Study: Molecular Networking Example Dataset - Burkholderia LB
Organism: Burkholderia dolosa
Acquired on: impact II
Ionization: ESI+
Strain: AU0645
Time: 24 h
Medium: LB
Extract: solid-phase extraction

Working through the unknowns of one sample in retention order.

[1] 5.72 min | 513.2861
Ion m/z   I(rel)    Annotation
245.1138  100
70.0645   27        C4H8N+
414.2193  26
171.1493  22        C9H19N2O+
199.1445  20        C10H19N2O2+
342.1818  15
120.0807  13        C8H10N+
246.1172  13
72.0801   12        C4H10N+
217.1337  11        C13H17N2O+
-> Ion formula probably C26H37N6O5+. The call may need more than this one scan. Confidence 0.55.
Chance of each structure for C26H36N6O5 [M+H]+: Angiotensin I/II (5-8), CCC(C)C(N)C(=O)NC(Cc1cnc[nH]1)C(=O)N1CCCC1C(=O)NC(Cc1ccccc1)C(=O)O, p=24% | not listed, p=76%

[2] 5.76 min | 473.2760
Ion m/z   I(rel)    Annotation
229.1551  100       C11H21N2O3+
70.0644   52        C4H8N+
473.2767  24        C25H37N4O5+ precursor
120.0806  10        C8H10N+
110.0717  6         C5H8N3+
-> The ion is C25H37N4O5+. Likely class: Polypeptides. A better scan would help confirm this. Confidence 0.91.

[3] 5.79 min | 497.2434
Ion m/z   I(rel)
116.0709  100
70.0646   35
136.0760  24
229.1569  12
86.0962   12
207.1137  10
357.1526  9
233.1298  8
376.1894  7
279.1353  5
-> By mass alone: 116.0709 C5H10NO2+, 86.0962 C5H12N+, 70.0646 C4H8N+.

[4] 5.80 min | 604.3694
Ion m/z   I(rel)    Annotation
229.1550  100       C11H21N2O3+
249.1601  24        C14H21N2O2+
136.0759  19        C8H10NO+
70.0644   16        C4H8N+
604.3701  14        C31H50N5O7+ precursor
230.1581  11
86.0960   11        C5H12N+
277.1555  10        C15H21N2O3+
376.2232  8         C20H30N3O4+
328.2233  7         C16H30N3O4+
-> C31H50N5O7+; most likely C31H49N5O7 as [M+H]+. No structure assigned. Confidence 0.79.

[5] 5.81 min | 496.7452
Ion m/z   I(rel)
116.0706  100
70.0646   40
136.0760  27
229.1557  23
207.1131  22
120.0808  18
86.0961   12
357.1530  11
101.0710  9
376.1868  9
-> By mass alone: 116.0706 C5H10NO2+, 101.0710 C4H9N2O+, 86.0961 C5H12N+, 70.0646 C4H8N+.

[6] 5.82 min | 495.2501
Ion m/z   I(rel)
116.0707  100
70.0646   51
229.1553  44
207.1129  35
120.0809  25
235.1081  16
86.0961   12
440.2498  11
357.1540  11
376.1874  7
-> By mass alone: 120.0809 C8H10N+, 116.0707 C5H10NO2+, 86.0961 C5H12N+, 70.0646 C4H8N+.

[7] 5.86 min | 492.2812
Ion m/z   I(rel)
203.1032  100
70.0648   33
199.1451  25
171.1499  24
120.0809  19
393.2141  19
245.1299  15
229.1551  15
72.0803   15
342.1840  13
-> By mass alone: 120.0809 C8H10N+, 72.0803 C4H10N+, 70.0648 C4H8N+.

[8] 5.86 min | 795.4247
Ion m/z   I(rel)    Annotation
230.1140  100
566.3188  40
86.0961   30        C5H12N+
354.1669  27
795.4239  19        C36H59N8O12+ precursor
225.1241  12        C11H17N2O3+
197.1291  11        C10H17N2O2+
102.0551  9         C4H8NO2+
70.0646   9         C4H8N+
329.1827  7
-> C36H59N8O12+; most likely C36H58N8O12 as [M+H]+. No structure assigned. Confidence 0.87.

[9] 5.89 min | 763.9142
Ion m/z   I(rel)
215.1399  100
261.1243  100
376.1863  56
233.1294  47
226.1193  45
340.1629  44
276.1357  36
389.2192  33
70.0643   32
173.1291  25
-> By mass alone: 70.0643 C4H8N+.

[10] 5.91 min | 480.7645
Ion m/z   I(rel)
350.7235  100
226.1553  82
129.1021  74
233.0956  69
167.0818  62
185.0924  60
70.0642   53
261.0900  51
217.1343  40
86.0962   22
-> By mass alone: 86.0962 C5H12N+, 70.0642 C4H8N+.

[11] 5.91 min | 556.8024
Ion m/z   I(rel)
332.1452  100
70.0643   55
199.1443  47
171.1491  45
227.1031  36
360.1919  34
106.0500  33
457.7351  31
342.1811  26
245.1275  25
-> By mass alone: 70.0643 C4H8N+.

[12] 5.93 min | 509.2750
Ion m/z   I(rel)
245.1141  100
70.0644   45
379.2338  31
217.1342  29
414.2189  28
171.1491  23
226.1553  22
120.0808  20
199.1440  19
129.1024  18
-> By mass alone: 70.0644 C4H8N+.

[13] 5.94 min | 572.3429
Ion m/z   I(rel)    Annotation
572.3439  100       C30H46N5O6+ precursor
70.0645   61        C4H8N+
217.1342  32        C13H17N2O+
473.2769  24        C25H37N4O5+
245.1294  21        C14H17N2O2+
376.2237  21
169.1338  21        C9H17N2O+
197.1291  21        C10H17N2O2+
120.0807  19        C8H10N+
279.1710  15        C15H23N2O3+
-> [M+H]+ of C30H45N5O6; a weak lead is CC(C)CC(NC(=O)C(Cc1ccccc1)NC(=O)C1CCCN1C(=O)C1CCCN1C(=O)C(N)C(C)C)C(=O)O or something close to it. Confidence 0.60.
Chance of each structure for C30H45N5O6 [M+H]+: CC(C)CC(NC(=O)C(Cc1ccccc1)NC(=O)C1CCCN1C(=O)C1CCCN1C(=O)C(N)C(C)C)C(=O)O, p=60% | not listed, p=40%

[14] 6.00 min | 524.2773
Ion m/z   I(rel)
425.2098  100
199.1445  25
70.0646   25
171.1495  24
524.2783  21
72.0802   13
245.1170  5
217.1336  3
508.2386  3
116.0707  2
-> By mass alone: 72.0802 C4H10N+, 70.0646 C4H8N+.

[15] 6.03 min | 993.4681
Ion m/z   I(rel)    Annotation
993.4653  100       C47H65N10O14+ precursor
261.1236  54        C14H17N2O3+
358.1360  47
233.1288  30        C13H17N2O2+
376.1865  28
505.2046  25
279.1343  11
230.0775  11
247.1042  10
618.2883  10
-> C47H65N10O14+; most likely C47H64N10O14 as [M+H]+. No structure assigned. Confidence 0.71.

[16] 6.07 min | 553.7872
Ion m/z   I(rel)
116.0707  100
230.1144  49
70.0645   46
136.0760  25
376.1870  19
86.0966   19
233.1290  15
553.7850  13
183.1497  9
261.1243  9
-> By mass alone: 116.0707 C5H10NO2+, 86.0966 C5H12N+, 70.0645 C4H8N+.

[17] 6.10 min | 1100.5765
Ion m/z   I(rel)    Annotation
1100.5764 100       C55H78N11O13+ precursor
594.3253  79
365.2187  47
337.2236  23
230.1140  16
609.3400  14
838.4462  12
360.1920  9
245.1291  7
263.1396  6         C14H19N2O3+
-> The ion is C55H78N11O13+. Likely class: Carboxylic acids and derivatives. Confidence 0.98.

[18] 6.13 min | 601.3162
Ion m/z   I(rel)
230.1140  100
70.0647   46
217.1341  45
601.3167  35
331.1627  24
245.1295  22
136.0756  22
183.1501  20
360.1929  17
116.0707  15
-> By mass alone: 116.0707 C5H10NO2+, 70.0647 C4H8N+.

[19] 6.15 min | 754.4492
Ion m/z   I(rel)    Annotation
754.4491  100       C39H60N7O8+ precursor
360.1923  96
197.1288  73        C10H17N2O2+
263.1400  69        C14H19N2O3+
296.1974  63        C15H26N3O3+
215.1402  32        C10H19N2O3+
169.1341  31        C9H17N2O+
70.0647   23        C4H8N+
653.3613  14        C34H49N6O7+
226.1183  7         C10H16N3O3+
-> C39H60N7O8+; most likely C39H59N7O8 as [M+H]+. No structure assigned. Likely class: Polypeptides. Confidence 0.90.
Chance of each structure for C39H59N7O8 [M+H]+: CC(C)C(N)C(=O)N1CCCC1C(=O)NC(C(=O)NC(C(=O)N1CCCC1C(=O)N1CCCC1C(=O)NC(Cc1ccccc1)C(=O)O)C(C)C)C(C)C (in silico), p=12% | not listed, p=88%

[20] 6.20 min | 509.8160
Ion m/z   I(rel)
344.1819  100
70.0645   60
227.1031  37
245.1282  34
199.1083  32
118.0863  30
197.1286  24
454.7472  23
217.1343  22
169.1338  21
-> By mass alone: 118.0863 C5H12NO2+, 70.0645 C4H8N+.

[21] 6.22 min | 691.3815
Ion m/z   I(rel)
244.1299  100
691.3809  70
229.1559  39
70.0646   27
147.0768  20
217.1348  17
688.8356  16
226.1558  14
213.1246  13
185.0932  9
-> By mass alone: 70.0646 C4H8N+.

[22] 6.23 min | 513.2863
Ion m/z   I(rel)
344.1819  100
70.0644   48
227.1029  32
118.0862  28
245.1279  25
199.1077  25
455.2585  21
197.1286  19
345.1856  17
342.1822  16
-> By mass alone: 118.0862 C5H12NO2+, 70.0644 C4H8N+.

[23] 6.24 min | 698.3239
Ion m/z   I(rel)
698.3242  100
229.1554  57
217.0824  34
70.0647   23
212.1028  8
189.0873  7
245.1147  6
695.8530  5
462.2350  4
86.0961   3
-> By mass alone: 86.0961 C5H12N+, 70.0647 C4H8N+.

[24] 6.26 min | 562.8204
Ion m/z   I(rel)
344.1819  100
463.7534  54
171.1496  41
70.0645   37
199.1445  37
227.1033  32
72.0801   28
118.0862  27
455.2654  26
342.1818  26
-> By mass alone: 118.0862 C5H12NO2+, 72.0801 C4H10N+, 70.0645 C4H8N+.

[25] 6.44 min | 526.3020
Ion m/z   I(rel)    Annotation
526.3020  100       C28H40N5O5+ precursor
171.0918  72        C11H11N2+
227.1548  61        C15H19N2+
215.1394  42        C10H19N2O3+
158.0841  32
70.0646   29        C4H8N+
312.1713  27        C18H22N3O2+
181.0978  25        C9H13N2O2+
395.2292  21
144.0807  18        C10H10N+
-> Ion formula probably C28H40N5O5+. Confidence 0.66.
Chance of each structure for C28H39N5O5 [M+H]+: CC(C)CC1NC(C(=O)NCC(=O)N2CCCC2C(=O)NC(C(=O)O)C(C)C)Cc2c[nH]c3cccc1c23 (in silico), p=11% | not listed, p=89%

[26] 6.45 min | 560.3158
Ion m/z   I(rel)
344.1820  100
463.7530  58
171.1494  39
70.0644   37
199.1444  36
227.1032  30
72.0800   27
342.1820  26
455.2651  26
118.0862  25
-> By mass alone: 118.0862 C5H12NO2+, 72.0800 C4H10N+, 70.0644 C4H8N+.

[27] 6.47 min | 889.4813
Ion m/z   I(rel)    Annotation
383.2297  100
889.4804  68        C46H65N8O10+ precursor
229.1550  65        C11H21N2O3+
286.1766  30
217.1341  21        C13H17N2O+
245.1292  21
263.1394  20        C14H19N2O3+
384.2323  19
155.0816  10        C7H11N2O2+
235.1447  10        C13H19N2O2+
-> [M+H]+ of C46H64N8O10; a weak lead is CCC(C)C(NC(=O)C1CCCN1C(=O)CNC(=O)C1CCCN1C(=O)C(Cc1ccccc1)NC(=O)C1CCCN1C(=O)C(Cc1ccc(O)cc1)NC(=O)C(N)C(C)C)C(=O)O or something close to it. Likely class: Carboxylic acids and derivatives. Confidence 0.51.
Chance of each structure for C46H64N8O10 [M+H]+: CCC(C)C(NC(=O)C1CCCN1C(=O)CNC(=O)C1CCCN1C(=O)C(Cc1ccccc1)NC(=O)C1CCCN1C(=O)C(Cc1ccc(O)cc1)NC(=O)C(N)C(C)C)C(=O)O, p=38% | not listed, p=62%

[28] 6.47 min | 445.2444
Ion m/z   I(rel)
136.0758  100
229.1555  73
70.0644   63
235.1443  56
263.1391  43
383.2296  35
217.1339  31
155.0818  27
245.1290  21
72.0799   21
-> Tentative formulas, best first: C23H33N4O5+ 0.13. By mass alone: 72.0799 C4H10N+, 70.0644 C4H8N+.

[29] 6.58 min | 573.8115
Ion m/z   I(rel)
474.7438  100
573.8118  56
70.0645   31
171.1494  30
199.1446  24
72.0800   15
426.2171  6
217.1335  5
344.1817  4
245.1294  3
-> By mass alone: 72.0800 C4H10N+, 70.0645 C4H8N+.

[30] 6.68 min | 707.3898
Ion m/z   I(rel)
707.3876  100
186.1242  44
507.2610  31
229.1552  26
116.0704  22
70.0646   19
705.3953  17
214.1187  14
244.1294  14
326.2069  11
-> By mass alone: 116.0704 C5H10NO2+, 70.0646 C4H8N+.

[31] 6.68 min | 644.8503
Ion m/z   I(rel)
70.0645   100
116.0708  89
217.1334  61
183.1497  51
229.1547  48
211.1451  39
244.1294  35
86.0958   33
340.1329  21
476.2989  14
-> By mass alone: 116.0708 C5H10NO2+, 86.0958 C5H12N+, 70.0645 C4H8N+.

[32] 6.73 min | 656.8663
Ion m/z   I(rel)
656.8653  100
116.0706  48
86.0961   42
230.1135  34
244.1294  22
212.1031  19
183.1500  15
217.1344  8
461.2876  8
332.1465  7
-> By mass alone: 116.0706 C5H10NO2+, 86.0961 C5H12N+.

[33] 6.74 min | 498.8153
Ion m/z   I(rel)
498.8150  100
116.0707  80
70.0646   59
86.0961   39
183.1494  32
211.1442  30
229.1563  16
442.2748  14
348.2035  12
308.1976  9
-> By mass alone: 116.0707 C5H10NO2+, 86.0961 C5H12N+, 70.0646 C4H8N+.

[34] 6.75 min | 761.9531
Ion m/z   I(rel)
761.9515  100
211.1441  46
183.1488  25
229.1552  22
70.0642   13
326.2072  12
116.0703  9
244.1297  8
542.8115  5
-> By mass alone: 116.0703 C5H10NO2+, 70.0642 C4H8N+.
